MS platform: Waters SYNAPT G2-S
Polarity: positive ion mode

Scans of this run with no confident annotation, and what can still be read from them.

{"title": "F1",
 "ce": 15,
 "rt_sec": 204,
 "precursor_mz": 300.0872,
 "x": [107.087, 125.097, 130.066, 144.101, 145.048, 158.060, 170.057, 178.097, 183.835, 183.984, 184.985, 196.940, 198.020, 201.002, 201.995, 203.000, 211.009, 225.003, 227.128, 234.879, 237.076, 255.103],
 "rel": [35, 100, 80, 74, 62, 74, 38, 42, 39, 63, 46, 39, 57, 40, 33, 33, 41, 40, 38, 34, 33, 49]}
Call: Small ions: 130.066 C9H8N+, 107.087 C8H11+. Often a marker: 130.066 (indole methylene); isomers are possible. No confident formula. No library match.

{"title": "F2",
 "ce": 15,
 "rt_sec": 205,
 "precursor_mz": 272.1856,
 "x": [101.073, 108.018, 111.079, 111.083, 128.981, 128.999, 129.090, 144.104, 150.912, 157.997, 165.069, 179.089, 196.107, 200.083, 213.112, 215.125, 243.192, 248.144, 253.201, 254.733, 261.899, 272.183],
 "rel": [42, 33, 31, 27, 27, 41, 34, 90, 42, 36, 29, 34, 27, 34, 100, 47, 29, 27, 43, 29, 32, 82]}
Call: Neutral losses: C3H9N to 213.112. No confident formula. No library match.

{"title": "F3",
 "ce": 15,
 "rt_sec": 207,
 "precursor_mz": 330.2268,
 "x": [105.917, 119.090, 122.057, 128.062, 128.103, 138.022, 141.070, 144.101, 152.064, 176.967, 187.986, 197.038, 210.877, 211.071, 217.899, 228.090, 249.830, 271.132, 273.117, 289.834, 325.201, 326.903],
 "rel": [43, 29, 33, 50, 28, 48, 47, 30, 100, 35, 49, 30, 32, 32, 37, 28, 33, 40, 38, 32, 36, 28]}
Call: Ion formula probably C17H32NO5+. Much of the strong signal is not assigned to this ion.

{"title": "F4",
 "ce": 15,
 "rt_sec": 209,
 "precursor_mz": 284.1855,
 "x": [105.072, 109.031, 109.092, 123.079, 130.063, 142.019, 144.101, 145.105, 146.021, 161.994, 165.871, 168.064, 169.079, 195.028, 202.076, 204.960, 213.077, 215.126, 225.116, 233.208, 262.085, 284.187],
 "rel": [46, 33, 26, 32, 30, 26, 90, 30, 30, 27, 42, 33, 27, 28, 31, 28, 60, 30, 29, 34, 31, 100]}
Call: Peaks explained: 168.064 C8H10NO3+, 144.101 C7H14NO2+. Ion formula probably C15H26NO4+. Much of the strong signal is not assigned to this ion.

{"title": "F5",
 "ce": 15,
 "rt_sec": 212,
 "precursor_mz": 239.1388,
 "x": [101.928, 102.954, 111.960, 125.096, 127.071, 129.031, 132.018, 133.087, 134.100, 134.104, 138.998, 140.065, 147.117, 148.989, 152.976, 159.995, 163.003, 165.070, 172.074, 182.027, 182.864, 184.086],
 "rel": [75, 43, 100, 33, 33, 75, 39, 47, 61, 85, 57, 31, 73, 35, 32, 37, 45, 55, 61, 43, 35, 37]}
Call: The ion is C12H19N2O3+. This scan alone may not settle the call. Much of the strong signal is not assigned to this ion.

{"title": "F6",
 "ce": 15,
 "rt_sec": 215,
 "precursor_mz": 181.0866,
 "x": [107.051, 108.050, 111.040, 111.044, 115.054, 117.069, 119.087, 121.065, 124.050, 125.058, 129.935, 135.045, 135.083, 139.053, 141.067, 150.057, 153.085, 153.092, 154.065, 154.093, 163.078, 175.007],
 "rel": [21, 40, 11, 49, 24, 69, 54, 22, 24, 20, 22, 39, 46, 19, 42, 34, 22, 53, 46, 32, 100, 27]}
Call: Neutral losses: CO to 153.092, C2H6O to 135.045, C2H4O2 to 121.065. Ion formula probably C10H13O3+.

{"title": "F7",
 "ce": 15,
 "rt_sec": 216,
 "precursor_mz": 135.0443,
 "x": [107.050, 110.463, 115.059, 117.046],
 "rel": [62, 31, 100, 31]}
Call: Neutral losses: CO to 107.050. Ion formula probably C8H7O2+. May be an in-source fragment. Much of the strong signal is not assigned to this ion.

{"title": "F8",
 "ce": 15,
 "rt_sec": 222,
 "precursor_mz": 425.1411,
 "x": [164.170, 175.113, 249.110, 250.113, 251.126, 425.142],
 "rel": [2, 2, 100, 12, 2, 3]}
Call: Neutral losses: C6H8O6 to 249.110. No confident formula. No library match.

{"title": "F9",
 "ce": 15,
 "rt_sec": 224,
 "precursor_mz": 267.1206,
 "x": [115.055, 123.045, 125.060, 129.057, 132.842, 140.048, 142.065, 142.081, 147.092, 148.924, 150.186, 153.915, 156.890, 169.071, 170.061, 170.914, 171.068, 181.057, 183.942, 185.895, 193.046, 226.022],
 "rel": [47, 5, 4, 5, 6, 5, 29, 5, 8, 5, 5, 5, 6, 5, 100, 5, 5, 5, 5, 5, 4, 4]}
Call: The ion is C14H19O5+. This scan alone may not settle the call. Much of the strong signal is not assigned to this ion.

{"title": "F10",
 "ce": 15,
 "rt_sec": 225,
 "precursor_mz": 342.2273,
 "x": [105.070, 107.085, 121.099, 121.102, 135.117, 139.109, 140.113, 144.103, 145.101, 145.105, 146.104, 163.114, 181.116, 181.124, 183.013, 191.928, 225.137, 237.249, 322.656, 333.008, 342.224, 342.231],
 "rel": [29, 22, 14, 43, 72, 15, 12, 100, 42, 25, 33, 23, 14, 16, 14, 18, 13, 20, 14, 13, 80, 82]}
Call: Ion formula probably C18H32NO5+. Estimated probability 0.68.

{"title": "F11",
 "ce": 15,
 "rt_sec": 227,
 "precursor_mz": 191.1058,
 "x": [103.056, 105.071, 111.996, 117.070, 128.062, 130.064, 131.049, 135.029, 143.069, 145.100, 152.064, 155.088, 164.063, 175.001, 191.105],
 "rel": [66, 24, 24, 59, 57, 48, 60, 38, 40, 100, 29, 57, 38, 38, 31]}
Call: Neutral losses: CH2O2 to 145.100. Peaks explained: 145.100 C11H13+, 131.049 C9H7O+, 117.070 C9H9+, 105.071 C8H9+, 103.056 C8H7+. Ion formula probably C12H15O2+. Estimated probability 0.87. The spectrum may be mixed.
Candidates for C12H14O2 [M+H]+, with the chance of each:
5,5-dimethyl-4-phenyloxolan-2-one, CC1(C)OC(=O)CC1c1ccccc1 (0.08)
1-hydroxy-2-hydroxymethyl-3-pent-1,3-dienylbenzene, CC=CC=Cc1cccc(O)c1CO (0.04)
3,5-dimethyl-5-phenyloxolan-2-one, CC1CC(C)(c2ccccc2)OC1=O (0.04)
none of these (0.84)

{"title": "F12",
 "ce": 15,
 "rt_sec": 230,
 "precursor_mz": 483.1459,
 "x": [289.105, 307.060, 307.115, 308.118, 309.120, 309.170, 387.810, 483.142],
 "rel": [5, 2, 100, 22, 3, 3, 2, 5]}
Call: Neutral losses: C6H8O6 to 307.115. Ion formula probably C20H28NaO12+. Estimated probability 0.76.

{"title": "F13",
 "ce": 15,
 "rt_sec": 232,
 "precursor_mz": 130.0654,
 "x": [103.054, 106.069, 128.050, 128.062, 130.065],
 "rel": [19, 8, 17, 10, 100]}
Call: Neutral losses: HCN to 103.054. The ion is C9H8N+.

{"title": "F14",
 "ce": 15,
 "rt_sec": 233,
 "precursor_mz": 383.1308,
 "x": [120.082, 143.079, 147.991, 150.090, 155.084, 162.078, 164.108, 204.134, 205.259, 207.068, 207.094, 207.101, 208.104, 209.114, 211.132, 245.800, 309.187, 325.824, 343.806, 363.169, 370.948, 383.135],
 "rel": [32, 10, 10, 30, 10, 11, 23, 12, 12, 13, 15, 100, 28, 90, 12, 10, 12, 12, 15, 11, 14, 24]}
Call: Neutral losses: C6H8O6 to 207.101. Small ions: 120.082 C8H10N+. Often a marker: 120.082 (phenylalanine immonium); isomers are possible. No confident formula. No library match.

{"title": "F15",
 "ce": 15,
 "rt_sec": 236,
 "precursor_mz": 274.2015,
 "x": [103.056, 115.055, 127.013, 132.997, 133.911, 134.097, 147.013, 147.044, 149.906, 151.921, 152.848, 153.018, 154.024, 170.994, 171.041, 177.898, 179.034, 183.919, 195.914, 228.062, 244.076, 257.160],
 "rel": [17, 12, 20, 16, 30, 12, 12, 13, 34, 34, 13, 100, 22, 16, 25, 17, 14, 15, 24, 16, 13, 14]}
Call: No confident formula. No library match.
